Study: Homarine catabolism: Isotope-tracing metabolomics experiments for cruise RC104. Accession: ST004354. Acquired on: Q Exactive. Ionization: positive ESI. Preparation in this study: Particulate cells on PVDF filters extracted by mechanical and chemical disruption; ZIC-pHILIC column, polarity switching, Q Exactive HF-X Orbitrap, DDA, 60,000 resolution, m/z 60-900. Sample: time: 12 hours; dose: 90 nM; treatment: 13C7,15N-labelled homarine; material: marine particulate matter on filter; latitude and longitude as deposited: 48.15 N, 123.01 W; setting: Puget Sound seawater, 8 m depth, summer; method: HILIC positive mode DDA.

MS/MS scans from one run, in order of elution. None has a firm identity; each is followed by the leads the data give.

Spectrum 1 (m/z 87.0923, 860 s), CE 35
53.0394 <4>;
58.0660 <3>;
70.0659 <100> [C4H8N+ (NH3 lost)];
87.0923 <22> [C4H11N2+ precursor]
Call: Likely formula C4H10N2 ([M+H]+, ion C4H11N2+).

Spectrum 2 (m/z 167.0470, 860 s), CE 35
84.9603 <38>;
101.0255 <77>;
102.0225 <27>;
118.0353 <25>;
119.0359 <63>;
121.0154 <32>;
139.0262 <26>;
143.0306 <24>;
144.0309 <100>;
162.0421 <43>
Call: No formula scored well. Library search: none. The spectrum may be mixed.

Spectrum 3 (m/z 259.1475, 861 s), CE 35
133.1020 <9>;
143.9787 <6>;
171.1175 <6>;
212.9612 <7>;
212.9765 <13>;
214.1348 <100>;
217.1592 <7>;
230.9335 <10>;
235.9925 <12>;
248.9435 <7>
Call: Likely inorganic or metal-containing ion. A better scan would help confirm this.

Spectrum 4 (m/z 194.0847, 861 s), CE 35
58.0659 <6> [C3H8N+ (C4H8O3S lost)];
71.0737 <7>;
72.0815 <64> [C4H10N+ (C3H6O3S lost)];
107.0497 <2>;
123.0113 <23> [C3H7O3S+ (C4H9N lost)];
135.0442 <24>;
141.0218 <4>;
147.0807 <4>;
149.0601 <2>;
194.0848 <100> [C7H16NO3S+ precursor]
Call: Best ion formula, uncertain: C7H16NO3S+.

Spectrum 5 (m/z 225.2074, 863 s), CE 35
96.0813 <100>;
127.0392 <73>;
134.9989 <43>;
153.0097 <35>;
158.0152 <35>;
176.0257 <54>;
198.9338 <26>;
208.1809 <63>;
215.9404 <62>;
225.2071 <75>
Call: Best ion formula, uncertain: C12H25N4+. Some main peaks are unassigned, so the spectrum may be mixed. The spectrum may be mixed.

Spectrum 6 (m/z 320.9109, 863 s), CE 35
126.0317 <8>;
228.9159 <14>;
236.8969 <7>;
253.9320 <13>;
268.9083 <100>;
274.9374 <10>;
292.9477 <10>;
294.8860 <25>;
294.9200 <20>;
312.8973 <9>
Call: Likely inorganic or metal-containing ion.

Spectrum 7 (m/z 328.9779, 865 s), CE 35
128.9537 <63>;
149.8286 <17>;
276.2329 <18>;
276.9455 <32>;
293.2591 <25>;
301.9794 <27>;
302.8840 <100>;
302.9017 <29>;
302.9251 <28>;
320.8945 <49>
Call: Likely inorganic or metal-containing ion.

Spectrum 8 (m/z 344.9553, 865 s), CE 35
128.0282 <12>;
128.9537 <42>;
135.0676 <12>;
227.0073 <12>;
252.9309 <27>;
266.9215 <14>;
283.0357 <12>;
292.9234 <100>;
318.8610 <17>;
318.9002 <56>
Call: Likely inorganic or metal-containing ion.

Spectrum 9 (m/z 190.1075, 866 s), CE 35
98.0606 <43> [C5H8NO+ (C3H8O3 lost)];
116.0710 <100> [C5H10NO2+ (C3H6O2 lost)];
130.9329 <3>;
148.9437 <9>;
149.0233 <9>;
166.9540 <5>;
167.0241 <4>;
173.9475 <3>;
184.9270 <7>;
190.1075 <42> [C8H16NO4+ precursor]
Call: Best ion formula, uncertain: C8H16NO4+. The call may need more than this one scan.

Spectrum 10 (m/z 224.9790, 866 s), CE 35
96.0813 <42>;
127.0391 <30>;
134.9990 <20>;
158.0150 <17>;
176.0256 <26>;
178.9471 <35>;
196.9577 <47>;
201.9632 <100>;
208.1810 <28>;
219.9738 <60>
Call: No formula scored well. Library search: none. The spectrum may be mixed.

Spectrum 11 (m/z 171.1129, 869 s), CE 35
72.0451 <14> [C3H6NO+ (C5H9NO lost)];
83.0861 <4> [C6H11+ (C2H4N2O2 lost)];
89.0715 <17> [C3H9N2O+ (C5H6O lost)];
125.1076 <57> [C7H13N2+ (CH2O2 lost)];
126.0917 <1>;
130.9330 <2>;
148.9436 <5>;
154.0862 <2>;
166.9542 <2>;
171.1129 <100> [C8H15N2O2+ precursor]
Call: Likely formula C8H14N2O2 ([M+H]+, ion C8H15N2O2+). Likely class: Carboxylic acids and derivatives.

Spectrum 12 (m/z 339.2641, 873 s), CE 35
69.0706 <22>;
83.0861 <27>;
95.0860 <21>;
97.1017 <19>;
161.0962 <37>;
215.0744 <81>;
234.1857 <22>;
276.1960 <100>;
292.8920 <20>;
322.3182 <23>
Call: Fragments with one fitting formula: 161.0962 C11H13O+, 97.1017 C7H13+, 95.0860 C7H11+, 83.0861 C6H11+, 69.0706 C5H9+. No formula scored well. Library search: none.

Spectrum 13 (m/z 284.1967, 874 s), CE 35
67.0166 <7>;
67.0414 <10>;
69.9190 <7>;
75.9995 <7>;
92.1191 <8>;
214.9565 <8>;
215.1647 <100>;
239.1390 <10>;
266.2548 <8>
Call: Likely inorganic or metal-containing ion. A better scan would help confirm this.

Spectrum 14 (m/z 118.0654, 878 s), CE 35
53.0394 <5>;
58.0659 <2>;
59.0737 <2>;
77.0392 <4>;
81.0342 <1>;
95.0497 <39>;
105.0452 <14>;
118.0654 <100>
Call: Best ion formula, uncertain: C8H8N+.

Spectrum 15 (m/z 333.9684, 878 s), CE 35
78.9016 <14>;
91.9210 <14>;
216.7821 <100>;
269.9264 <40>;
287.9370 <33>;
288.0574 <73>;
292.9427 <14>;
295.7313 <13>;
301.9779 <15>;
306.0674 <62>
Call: Likely inorganic or metal-containing ion.

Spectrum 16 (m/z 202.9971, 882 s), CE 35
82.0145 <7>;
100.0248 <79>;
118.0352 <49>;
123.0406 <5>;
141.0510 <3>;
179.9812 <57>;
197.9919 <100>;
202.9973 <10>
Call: Probably not a sample metabolite as such: magnesium adduct ion, MgC4H7N2O4S+.

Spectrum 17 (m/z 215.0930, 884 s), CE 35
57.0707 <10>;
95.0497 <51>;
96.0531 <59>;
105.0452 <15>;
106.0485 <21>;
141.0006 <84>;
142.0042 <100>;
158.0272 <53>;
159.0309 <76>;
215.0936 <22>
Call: Mass differences fit C4H8 to 159.0309. Fragments with one fitting formula: 105.0452 C6H5N2+, 95.0497 C6H7O+. No formula scored well. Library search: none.

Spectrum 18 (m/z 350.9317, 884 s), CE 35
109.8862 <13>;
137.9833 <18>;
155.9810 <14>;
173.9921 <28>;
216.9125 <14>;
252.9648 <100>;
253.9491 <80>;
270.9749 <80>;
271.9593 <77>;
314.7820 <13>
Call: Likely inorganic or metal-containing ion.

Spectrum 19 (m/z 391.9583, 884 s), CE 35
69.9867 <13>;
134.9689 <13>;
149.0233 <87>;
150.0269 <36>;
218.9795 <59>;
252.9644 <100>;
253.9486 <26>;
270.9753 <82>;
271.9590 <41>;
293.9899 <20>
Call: Likely inorganic or metal-containing ion.

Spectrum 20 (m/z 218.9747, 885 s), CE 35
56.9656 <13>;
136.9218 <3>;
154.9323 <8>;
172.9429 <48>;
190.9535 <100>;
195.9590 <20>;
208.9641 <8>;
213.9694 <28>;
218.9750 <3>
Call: Likely inorganic or metal-containing ion.

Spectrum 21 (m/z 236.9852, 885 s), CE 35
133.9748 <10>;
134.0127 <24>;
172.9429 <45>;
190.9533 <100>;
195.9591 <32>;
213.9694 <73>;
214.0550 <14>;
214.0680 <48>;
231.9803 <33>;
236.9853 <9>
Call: Likely inorganic or metal-containing ion.

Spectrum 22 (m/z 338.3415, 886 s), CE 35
57.0707 <22> [C4H9+];
69.0706 <36> [C5H9+];
71.0863 <19> [C5H11+];
81.0705 <20> [C6H9+];
83.0862 <35> [C6H11+];
97.1017 <25> [C7H13+];
109.1016 <12> [C8H13+];
303.3044 <16>;
321.3153 <25> [C22H41O+ (NH3 lost)];
338.3417 <100> [C22H44NO+ precursor]
Call: Likely formula C22H43NO ([M+H]+, ion C22H44NO+). Likely class: Fatty Acyls.

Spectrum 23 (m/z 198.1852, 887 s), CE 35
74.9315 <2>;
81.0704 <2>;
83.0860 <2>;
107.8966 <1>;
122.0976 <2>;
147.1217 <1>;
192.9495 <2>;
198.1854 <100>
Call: Best ion formula, uncertain: C12H24NO+.

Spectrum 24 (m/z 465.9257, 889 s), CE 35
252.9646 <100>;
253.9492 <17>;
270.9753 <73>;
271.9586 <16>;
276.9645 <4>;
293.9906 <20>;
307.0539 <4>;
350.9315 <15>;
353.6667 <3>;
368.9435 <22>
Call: Likely inorganic or metal-containing ion.

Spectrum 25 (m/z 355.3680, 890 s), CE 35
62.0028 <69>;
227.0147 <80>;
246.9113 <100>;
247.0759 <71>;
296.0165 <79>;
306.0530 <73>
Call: Ion formula C22H47N2O+; adduct and structure open. Another ion of the same compound would help confirm this. Some main peaks are unassigned, so the spectrum may be mixed.

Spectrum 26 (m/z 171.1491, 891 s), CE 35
55.0550 <2>;
72.0451 <37> [C3H6NO+ (C6H13N lost)];
83.0861 <8> [C6H11+ (C3H8N2O lost)];
89.0715 <50> [C3H9N2O+ (C6H10 lost)];
125.1076 <100> [C7H13N2+ (C2H6O lost)];
154.0863 <3>;
171.1493 <85> [C9H19N2O+ precursor]
Call: Likely formula C9H18N2O ([M+H]+, ion C9H19N2O+). A better scan would help confirm this.

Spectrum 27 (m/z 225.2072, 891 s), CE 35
70.0658 <17> [C4H8N+ (C8H17N3 lost)];
96.0812 <100> [C6H10N+ (C6H15N3 lost)];
112.1253 <11>;
113.1075 <12> [C6H13N2+ (C6H12N2 lost)];
139.1227 <34> [C8H15N2+ (C4H10N2 lost)];
201.9630 <21>;
208.1809 <71> [C12H22N3+ (NH3 lost)];
218.0227 <52>;
219.9737 <34>;
225.2072 <50> [C12H25N4+ precursor]
Call: Likely formula C12H24N4 ([M+H]+, ion C12H25N4+).
Candidates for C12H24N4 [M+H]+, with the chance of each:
CC1CC2NC(C)NC3NC(C)CC(N1)C23: 13%
5,12-dimethyl-1,4,8,11-tetrazacyclotetradeca-4,11-diene, CC1=NCCNCCC(C)=NCCNCC1: 10%
CC1CC2NC(C)CC3NC(C)CC(N1)N32: 4%
not listed: 73%

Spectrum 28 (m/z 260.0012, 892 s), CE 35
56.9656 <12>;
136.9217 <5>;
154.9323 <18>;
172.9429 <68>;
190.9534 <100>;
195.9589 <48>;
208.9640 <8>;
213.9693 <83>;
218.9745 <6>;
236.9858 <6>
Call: Likely inorganic or metal-containing ion.

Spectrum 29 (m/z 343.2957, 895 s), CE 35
57.0707 <3>;
82.9924 <3>;
85.1021 <4>;
95.0862 <4>;
97.0315 <3>;
117.9922 <4>;
154.1227 <5> [C9H16NO+ (C10H23NO2 lost)];
163.0758 <7> [C10H11O2+ (C9H28N2O lost)];
240.2325 <100> [C15H30NO+ (C4H9NO2 lost)];
274.7329 <4>
Call: Ion formula C19H39N2O3+; adduct and structure open. Likely class: Carboxylic acids and derivatives.
Candidates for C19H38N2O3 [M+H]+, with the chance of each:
Lauramidopropyl betaine, CCCCCCCCCCCC(=O)NCCC[N+](C)(C)CC(=O)[O-]: 30%
not listed: 70%

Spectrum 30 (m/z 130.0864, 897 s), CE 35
56.0502 <58> [C3H6N+ (C3H6O2 lost)];
57.0707 <39> [C4H9+ (C2H3NO2 lost)];
74.0969 <51> [C4H12N+ (C2O2 lost)];
79.0724 <37>;
84.0451 <100> [C4H6NO+ (C2H6O lost)];
86.0172 <38>;
112.0762 <91> [C6H10NO+ (H2O lost)];
130.0864 <44> [C6H12NO2+ precursor]
Call: Likely formula C6H11NO2 ([M+H]+, ion C6H12NO2+). The spectrum may be mixed.

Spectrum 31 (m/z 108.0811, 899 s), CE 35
53.9348 <2>;
93.0577 <2> [C6H7N+•];
108.0812 <100> [C7H10N+ precursor]
Call: Best ion formula, uncertain: C7H10N+. Possibly formed in the source.

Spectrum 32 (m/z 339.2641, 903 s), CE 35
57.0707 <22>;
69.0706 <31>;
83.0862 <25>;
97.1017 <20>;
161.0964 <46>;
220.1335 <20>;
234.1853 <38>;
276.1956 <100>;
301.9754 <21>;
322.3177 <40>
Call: Fragments with one fitting formula: 97.1017 C7H13+, 83.0862 C6H11+. No formula scored well. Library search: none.

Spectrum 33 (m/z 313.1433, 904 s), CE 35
56.0502 <10>;
64.8881 <9>;
67.9028 <9>;
76.9009 <10>;
78.9559 <8>;
91.0549 <100> [C7H7+];
109.9004 <11>;
149.0234 <42> [C8H5O3+ (C11H16O lost)];
193.1345 <10>
Call: Tentatively Benzyl butyl phthalate, CCCCOC(=O)c1ccccc1C(=O)OCc1ccccc1 or a related isomer (C19H20O4, [M+H]+). Likely class: Benzene and substituted derivatives. A better scan would help confirm this.
Candidates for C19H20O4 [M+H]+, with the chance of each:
Benzyl butyl phthalate, CCCCOC(=O)c1ccccc1C(=O)OCc1ccccc1: 59%
not listed: 41%

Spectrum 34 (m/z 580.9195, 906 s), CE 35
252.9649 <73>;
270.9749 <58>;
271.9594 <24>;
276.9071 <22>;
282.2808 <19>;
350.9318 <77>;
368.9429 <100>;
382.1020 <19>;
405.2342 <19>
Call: Likely inorganic or metal-containing ion.
